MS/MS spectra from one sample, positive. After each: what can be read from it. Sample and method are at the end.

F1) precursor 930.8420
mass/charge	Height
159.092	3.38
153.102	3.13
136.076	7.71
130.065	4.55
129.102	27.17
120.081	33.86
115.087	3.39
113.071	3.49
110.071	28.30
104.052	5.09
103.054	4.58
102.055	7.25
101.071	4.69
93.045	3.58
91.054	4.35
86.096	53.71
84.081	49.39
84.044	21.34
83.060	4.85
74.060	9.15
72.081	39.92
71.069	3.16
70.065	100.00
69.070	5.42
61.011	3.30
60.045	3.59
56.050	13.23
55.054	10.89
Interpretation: Low-mass fragments fit 110.071 C5H8N3+, 102.055 C4H8NO2+, 86.096 C5H12N+, 84.081 C5H10N+, 84.044 C4H6NO+, 74.060 C3H8NO+, 72.081 C4H10N+, 70.065 C4H8N+, 69.070 C5H9+, 56.050 C3H6N+, 55.054 C4H7+. Formula: undetermined. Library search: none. RT = 308 s

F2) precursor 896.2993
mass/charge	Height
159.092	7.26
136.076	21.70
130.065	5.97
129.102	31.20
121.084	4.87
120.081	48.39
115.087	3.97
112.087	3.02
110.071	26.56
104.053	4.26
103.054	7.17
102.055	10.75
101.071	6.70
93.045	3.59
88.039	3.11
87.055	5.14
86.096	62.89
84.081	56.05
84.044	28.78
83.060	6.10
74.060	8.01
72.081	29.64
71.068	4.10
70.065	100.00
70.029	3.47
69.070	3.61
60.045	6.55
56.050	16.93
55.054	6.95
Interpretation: Low-mass fragments fit 159.092 C10H11N2+, 130.065 C9H8N+, 110.071 C5H8N3+, 103.054 C8H7+, 102.055 C4H8NO2+, 101.071 C4H9N2O+, 87.055 C3H7N2O+, 86.096 C5H12N+, 84.081 C5H10N+, 84.044 C4H6NO+, 83.060 C4H7N2+, 74.060 C3H8NO+, 72.081 C4H10N+, 70.065 C4H8N+, 60.045 C2H6NO+, 56.050 C3H6N+, 55.054 C4H7+. Formula: undetermined. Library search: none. RT = 312 s

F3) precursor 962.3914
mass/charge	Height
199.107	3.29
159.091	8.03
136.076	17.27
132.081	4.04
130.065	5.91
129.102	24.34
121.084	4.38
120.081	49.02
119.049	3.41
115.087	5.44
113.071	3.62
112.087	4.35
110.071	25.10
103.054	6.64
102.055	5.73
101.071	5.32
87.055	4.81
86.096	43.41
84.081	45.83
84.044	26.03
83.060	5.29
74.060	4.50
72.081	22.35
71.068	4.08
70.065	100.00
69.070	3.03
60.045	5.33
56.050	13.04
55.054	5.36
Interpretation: Low-mass fragments fit 159.091 C10H11N2+, 130.065 C9H8N+, 115.087 C5H11N2O+, 110.071 C5H8N3+, 103.054 C8H7+, 102.055 C4H8NO2+, 101.071 C4H9N2O+, 86.096 C5H12N+, 84.081 C5H10N+, 84.044 C4H6NO+, 83.060 C4H7N2+, 72.081 C4H10N+, 70.065 C4H8N+, 60.045 C2H6NO+, 56.050 C3H6N+, 55.054 C4H7+. Formula: undetermined. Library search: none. RT = 311 s

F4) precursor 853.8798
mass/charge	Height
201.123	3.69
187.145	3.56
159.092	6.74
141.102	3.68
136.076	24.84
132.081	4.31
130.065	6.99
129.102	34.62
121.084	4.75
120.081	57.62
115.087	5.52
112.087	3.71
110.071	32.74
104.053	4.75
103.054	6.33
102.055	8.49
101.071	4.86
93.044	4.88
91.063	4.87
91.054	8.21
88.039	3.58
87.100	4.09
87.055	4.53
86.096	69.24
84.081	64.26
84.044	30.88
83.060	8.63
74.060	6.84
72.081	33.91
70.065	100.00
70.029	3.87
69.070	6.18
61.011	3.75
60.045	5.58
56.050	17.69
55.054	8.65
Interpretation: Low-mass fragments fit 159.092 C10H11N2+, 130.065 C9H8N+, 115.087 C5H11N2O+, 110.071 C5H8N3+, 103.054 C8H7+, 102.055 C4H8NO2+, 91.054 C7H7+, 86.096 C5H12N+, 84.081 C5H10N+, 84.044 C4H6NO+, 83.060 C4H7N2+, 74.060 C3H8NO+, 72.081 C4H10N+, 70.065 C4H8N+, 69.070 C5H9+, 60.045 C2H6NO+, 56.050 C3H6N+, 55.054 C4H7+. Formula: undetermined. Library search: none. RT = 313 s

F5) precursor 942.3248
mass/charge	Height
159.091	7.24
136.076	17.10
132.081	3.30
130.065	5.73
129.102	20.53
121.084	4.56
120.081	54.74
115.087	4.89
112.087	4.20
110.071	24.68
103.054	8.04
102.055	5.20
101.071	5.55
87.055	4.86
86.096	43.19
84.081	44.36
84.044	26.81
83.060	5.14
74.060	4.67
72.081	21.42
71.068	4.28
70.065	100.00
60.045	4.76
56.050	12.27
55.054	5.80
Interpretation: Low-mass fragments fit 159.091 C10H11N2+, 130.065 C9H8N+, 110.071 C5H8N3+, 103.054 C8H7+, 102.055 C4H8NO2+, 101.071 C4H9N2O+, 86.096 C5H12N+, 84.081 C5H10N+, 84.044 C4H6NO+, 83.060 C4H7N2+, 72.081 C4H10N+, 70.065 C4H8N+, 56.050 C3H6N+, 55.054 C4H7+. Formula: undetermined. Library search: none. RT = 312 s

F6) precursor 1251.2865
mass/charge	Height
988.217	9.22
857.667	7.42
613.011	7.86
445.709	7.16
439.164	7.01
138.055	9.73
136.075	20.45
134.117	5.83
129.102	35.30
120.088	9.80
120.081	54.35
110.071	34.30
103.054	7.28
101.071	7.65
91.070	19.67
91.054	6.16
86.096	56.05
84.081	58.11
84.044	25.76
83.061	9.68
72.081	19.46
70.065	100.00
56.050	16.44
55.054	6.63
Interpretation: Low-mass fragments fit 138.055 C7H8NO2+, 134.117 C6H16NO2+, 110.071 C5H8N3+, 103.054 C8H7+, 101.071 C4H9N2O+, 91.054 C7H7+, 86.096 C5H12N+, 84.081 C5H10N+, 84.044 C4H6NO+, 83.061 C4H7N2+, 72.081 C4H10N+, 70.065 C4H8N+, 56.050 C3H6N+, 55.054 C4H7+. Formula: undetermined. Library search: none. RT = 311 s

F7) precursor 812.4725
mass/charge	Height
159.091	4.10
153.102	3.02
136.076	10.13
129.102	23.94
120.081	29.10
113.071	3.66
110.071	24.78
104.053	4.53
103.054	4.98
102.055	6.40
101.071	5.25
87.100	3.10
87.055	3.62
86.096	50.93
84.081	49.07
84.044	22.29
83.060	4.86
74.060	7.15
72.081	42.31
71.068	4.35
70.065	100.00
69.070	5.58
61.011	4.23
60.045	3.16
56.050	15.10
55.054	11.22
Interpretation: Low-mass fragments fit 110.071 C5H8N3+, 102.055 C4H8NO2+, 101.071 C4H9N2O+, 86.096 C5H12N+, 84.081 C5H10N+, 84.044 C4H6NO+, 74.060 C3H8NO+, 72.081 C4H10N+, 70.065 C4H8N+, 69.070 C5H9+, 56.050 C3H6N+, 55.054 C4H7+. Formula: undetermined. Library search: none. RT = 308 s

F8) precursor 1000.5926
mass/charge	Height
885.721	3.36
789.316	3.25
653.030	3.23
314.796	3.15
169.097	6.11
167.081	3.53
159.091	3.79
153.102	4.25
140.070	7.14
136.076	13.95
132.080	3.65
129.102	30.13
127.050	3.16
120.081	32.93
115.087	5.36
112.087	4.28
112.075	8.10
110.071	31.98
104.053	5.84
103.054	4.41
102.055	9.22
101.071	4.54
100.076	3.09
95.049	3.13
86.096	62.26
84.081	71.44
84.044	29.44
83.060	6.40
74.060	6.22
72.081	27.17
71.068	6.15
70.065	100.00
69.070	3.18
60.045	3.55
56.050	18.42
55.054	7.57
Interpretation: Low-mass fragments fit 140.070 C7H10NO2+, 115.087 C5H11N2O+, 112.075 C6H10NO+, 110.071 C5H8N3+, 102.055 C4H8NO2+, 86.096 C5H12N+, 84.081 C5H10N+, 84.044 C4H6NO+, 83.060 C4H7N2+, 74.060 C3H8NO+, 72.081 C4H10N+, 70.065 C4H8N+, 56.050 C3H6N+, 55.054 C4H7+. Formula: undetermined. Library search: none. RT = 308 s

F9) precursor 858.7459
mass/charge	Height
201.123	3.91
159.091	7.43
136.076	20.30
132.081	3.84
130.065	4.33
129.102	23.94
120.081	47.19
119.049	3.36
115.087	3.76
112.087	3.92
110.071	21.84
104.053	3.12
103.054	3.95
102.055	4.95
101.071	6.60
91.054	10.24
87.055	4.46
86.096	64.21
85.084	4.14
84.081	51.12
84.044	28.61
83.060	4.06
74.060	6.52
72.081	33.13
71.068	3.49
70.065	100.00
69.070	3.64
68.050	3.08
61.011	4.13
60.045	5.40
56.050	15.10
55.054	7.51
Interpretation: Low-mass fragments fit 159.091 C10H11N2+, 110.071 C5H8N3+, 101.071 C4H9N2O+, 91.054 C7H7+, 86.096 C5H12N+, 84.081 C5H10N+, 84.044 C4H6NO+, 74.060 C3H8NO+, 72.081 C4H10N+, 70.065 C4H8N+, 60.045 C2H6NO+, 56.050 C3H6N+, 55.054 C4H7+. Formula: undetermined. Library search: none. RT = 314 s

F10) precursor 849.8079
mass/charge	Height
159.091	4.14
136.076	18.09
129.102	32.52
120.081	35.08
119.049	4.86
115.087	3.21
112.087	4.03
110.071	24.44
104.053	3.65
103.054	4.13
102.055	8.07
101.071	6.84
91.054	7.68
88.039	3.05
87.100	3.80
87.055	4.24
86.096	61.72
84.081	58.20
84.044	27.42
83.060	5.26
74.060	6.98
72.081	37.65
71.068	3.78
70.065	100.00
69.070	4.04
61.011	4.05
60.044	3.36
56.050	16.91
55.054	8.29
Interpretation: Low-mass fragments fit 110.071 C5H8N3+, 102.055 C4H8NO2+, 101.071 C4H9N2O+, 91.054 C7H7+, 86.096 C5H12N+, 84.081 C5H10N+, 84.044 C4H6NO+, 83.060 C4H7N2+, 74.060 C3H8NO+, 72.081 C4H10N+, 70.065 C4H8N+, 56.050 C3H6N+, 55.054 C4H7+. Formula: undetermined. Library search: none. RT = 315 s

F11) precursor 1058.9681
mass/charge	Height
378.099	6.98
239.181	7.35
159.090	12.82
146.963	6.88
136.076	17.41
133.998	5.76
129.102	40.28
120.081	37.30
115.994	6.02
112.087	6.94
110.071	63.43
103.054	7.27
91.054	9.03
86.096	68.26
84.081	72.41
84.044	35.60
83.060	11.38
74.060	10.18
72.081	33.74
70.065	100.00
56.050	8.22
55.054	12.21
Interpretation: Low-mass fragments fit 112.087 C5H10N3+, 110.071 C5H8N3+, 103.054 C8H7+, 91.054 C7H7+, 86.096 C5H12N+, 84.081 C5H10N+, 84.044 C4H6NO+, 83.060 C4H7N2+, 74.060 C3H8NO+, 72.081 C4H10N+, 70.065 C4H8N+, 56.050 C3H6N+, 55.054 C4H7+. Formula: undetermined. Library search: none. RT = 308 s

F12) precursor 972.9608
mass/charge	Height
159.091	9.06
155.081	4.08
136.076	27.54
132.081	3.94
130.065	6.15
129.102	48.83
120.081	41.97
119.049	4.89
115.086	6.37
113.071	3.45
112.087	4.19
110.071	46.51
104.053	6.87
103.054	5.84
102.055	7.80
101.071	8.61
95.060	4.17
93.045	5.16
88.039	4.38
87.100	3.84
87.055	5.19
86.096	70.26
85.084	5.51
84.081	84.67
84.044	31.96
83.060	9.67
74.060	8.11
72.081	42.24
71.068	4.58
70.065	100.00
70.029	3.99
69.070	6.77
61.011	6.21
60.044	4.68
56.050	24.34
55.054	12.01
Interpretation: Low-mass fragments fit 159.091 C10H11N2+, 130.065 C9H8N+, 115.086 C5H11N2O+, 110.071 C5H8N3+, 103.054 C8H7+, 102.055 C4H8NO2+, 101.071 C4H9N2O+, 93.045 C5H5N2+, 87.055 C3H7N2O+, 86.096 C5H12N+, 84.081 C5H10N+, 84.044 C4H6NO+, 83.060 C4H7N2+, 74.060 C3H8NO+, 72.081 C4H10N+, 70.065 C4H8N+, 69.070 C5H9+, 56.050 C3H6N+, 55.054 C4H7+. Formula: undetermined. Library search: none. RT = 313 s

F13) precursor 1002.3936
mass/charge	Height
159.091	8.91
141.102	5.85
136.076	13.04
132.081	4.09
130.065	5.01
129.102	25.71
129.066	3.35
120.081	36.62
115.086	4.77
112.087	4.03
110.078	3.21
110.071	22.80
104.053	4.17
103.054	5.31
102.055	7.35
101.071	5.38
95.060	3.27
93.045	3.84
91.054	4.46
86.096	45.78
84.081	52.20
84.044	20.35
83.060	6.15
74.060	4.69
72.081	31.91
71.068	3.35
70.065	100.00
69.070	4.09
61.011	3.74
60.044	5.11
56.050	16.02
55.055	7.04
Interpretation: Low-mass fragments fit 159.091 C10H11N2+, 141.102 C7H13N2O+, 130.065 C9H8N+, 110.071 C5H8N3+, 103.054 C8H7+, 102.055 C4H8NO2+, 101.071 C4H9N2O+, 86.096 C5H12N+, 84.081 C5H10N+, 84.044 C4H6NO+, 83.060 C4H7N2+, 72.081 C4H10N+, 70.065 C4H8N+, 60.044 C2H6NO+, 56.050 C3H6N+, 55.055 C4H7+. Formula: undetermined. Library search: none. RT = 315 s

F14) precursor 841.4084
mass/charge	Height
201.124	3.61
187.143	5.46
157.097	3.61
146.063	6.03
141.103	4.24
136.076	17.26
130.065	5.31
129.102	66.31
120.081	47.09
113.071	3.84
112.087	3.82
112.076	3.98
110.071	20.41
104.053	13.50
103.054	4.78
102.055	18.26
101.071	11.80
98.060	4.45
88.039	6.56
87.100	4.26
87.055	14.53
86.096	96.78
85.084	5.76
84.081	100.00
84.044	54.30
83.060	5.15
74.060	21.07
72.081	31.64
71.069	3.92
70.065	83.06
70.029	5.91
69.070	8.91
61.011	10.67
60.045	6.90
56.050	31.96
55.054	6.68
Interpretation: Low-mass fragments fit 130.065 C9H8N+, 110.071 C5H8N3+, 102.055 C4H8NO2+, 101.071 C4H9N2O+, 88.039 C3H6NO2+, 87.055 C3H7N2O+, 86.096 C5H12N+, 84.081 C5H10N+, 84.044 C4H6NO+, 83.060 C4H7N2+, 74.060 C3H8NO+, 72.081 C4H10N+, 70.065 C4H8N+, 70.029 C3H4NO+, 69.070 C5H9+, 60.045 C2H6NO+, 56.050 C3H6N+, 55.054 C4H7+. Formula: undetermined. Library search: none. RT = 314 s

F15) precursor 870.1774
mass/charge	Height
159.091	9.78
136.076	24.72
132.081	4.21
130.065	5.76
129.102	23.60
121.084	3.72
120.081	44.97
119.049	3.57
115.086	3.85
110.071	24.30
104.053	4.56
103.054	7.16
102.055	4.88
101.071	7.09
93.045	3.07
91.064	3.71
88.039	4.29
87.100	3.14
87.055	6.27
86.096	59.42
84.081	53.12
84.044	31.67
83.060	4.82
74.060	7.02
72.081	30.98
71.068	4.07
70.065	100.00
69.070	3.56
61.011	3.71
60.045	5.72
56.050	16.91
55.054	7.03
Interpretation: Low-mass fragments fit 159.091 C10H11N2+, 130.065 C9H8N+, 110.071 C5H8N3+, 103.054 C8H7+, 101.071 C4H9N2O+, 87.055 C3H7N2O+, 86.096 C5H12N+, 84.081 C5H10N+, 84.044 C4H6NO+, 74.060 C3H8NO+, 72.081 C4H10N+, 70.065 C4H8N+, 60.045 C2H6NO+, 56.050 C3H6N+, 55.054 C4H7+. Formula: undetermined. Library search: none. RT = 312 s

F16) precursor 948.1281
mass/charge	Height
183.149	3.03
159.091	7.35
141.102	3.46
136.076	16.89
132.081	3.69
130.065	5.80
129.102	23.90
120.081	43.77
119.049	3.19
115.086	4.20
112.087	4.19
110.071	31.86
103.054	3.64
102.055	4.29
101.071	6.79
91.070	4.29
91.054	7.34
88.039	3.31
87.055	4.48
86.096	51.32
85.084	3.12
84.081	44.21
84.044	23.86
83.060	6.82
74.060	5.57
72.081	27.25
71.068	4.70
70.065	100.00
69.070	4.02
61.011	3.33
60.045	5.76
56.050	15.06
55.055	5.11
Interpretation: Low-mass fragments fit 159.091 C10H11N2+, 130.065 C9H8N+, 110.071 C5H8N3+, 101.071 C4H9N2O+, 91.054 C7H7+, 86.096 C5H12N+, 84.081 C5H10N+, 84.044 C4H6NO+, 83.060 C4H7N2+, 74.060 C3H8NO+, 72.081 C4H10N+, 70.065 C4H8N+, 60.045 C2H6NO+, 56.050 C3H6N+, 55.055 C4H7+. Formula: undetermined. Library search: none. RT = 312 s

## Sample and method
Species: Mus musculus
Acquired on: Q Exactive
Sample: material: liver; extract: 70% methanol
Data set: BAAT knockout mouse metabolome
Tags: Mouse, bile acid, BAAT
